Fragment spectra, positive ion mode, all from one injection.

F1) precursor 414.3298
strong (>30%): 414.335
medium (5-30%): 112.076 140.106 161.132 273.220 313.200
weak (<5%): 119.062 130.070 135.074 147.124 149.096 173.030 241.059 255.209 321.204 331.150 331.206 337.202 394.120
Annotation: By mass alone: 161.132 C12H17+, 149.096 C10H13O+, 147.124 C5H15N4O+, 140.106 C8H14NO+. Formula: undetermined. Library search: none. Elutes at 2.3 min.

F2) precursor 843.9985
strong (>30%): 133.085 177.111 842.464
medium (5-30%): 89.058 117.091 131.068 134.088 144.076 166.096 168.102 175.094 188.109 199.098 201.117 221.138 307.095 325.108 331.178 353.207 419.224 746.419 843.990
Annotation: By mass alone: 168.102 C9H14NO2+, 144.076 C5H10N3O2+, 133.085 C6H13O3+, 117.091 C6H13O2+. Often a marker: 133.085 (polyethylene glycol unit); isomers are possible. Formula: undetermined. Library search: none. Elutes at 3.8 min.

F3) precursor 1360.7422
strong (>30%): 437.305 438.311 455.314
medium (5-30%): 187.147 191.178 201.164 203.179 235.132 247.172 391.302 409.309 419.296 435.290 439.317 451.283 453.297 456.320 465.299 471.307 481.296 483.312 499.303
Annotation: [M+H]+ of C72H110O24; probably Coreanoside F1, CC1CCC2(C(=O)OC3OC(CO)C(O)C(O)C3O)CCC3(C)C(=CCC4C5(C)CC(O)C(O)C(C)(C(=O)OC6C(O)CC7(C)C(CCC8(C)C7CC=C7C9C(C(=O)OC%10OC(CO)C(O)C(O)C%10O)(CCC(C)C9(C)O)CCC78C)C6(CO)C(=O)O)C5CCC43C)C2C1(C)O or a near isomer. What was isolated is the M+1 isotope of that ion. Elutes at 4.3 min.

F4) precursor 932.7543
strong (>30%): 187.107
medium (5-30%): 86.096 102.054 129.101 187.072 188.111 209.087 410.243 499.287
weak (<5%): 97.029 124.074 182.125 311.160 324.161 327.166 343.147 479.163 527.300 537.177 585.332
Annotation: By mass alone: 102.054 C4H8NO2+, 86.096 C5H12N+. Formula: undetermined. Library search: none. Elutes at 5.5 min.

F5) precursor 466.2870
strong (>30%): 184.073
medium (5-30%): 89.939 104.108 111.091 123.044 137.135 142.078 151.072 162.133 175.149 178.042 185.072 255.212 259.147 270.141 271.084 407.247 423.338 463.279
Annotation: By mass alone: 123.044 C7H7O2+, 111.091 C6H11N2+. Formula: undetermined. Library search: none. Elutes at 5.5 min.

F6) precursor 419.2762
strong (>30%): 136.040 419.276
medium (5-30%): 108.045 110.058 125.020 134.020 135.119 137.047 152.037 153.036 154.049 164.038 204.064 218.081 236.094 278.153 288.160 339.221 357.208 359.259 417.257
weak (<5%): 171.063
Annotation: Best ion formula, uncertain: C25H39O5+. This ion alone may not settle the call. Elutes at 9.0 min.

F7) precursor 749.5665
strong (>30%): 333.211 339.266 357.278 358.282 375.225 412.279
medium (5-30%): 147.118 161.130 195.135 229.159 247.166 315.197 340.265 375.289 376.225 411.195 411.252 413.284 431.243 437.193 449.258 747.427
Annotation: Best ion formula, uncertain: C48H77O6+. Elutes at 9.2 min.

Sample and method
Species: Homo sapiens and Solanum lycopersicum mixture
Mass spectrometer: maXis
Study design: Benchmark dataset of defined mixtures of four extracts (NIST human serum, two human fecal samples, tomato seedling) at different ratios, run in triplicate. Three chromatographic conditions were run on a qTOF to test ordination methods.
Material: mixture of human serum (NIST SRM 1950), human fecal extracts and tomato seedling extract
Serum percent: 0
Extract: 70/30 methanol/water, SPE Oasis HLB
Study: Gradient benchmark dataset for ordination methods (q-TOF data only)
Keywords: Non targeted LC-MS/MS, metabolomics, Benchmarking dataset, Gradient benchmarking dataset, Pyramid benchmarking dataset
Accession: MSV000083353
